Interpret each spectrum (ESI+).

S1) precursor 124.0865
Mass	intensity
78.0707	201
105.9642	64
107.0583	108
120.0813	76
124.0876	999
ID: Ion formula probably C6H10N3+. It comes off at 405 s.

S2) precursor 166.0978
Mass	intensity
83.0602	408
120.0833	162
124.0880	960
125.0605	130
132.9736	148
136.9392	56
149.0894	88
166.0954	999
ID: Mass differences fit C2H2O to 124.0880. It comes off at 543 s.

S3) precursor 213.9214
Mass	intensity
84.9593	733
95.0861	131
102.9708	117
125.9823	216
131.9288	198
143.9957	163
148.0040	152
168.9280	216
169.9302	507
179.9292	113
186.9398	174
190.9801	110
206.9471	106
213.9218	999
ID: No confident match or formula. It comes off at 634 s.

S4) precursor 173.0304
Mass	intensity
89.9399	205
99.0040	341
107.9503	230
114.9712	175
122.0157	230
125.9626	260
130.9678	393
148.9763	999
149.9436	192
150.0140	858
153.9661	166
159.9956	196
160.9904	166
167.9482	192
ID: Reads as inorganic or metal-containing ion. Confidence 0.80. It comes off at 641 s.

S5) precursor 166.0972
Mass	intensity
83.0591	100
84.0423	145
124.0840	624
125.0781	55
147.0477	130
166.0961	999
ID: Ion formula probably C8H12N3O+. It comes off at 724 s.

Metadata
MS platform: maXis
Method: RP C18 LC-MS/MS positive, maXis qTOF
Run type: blank
Dataset: AMG 500 antibiotics 09222016
Accession: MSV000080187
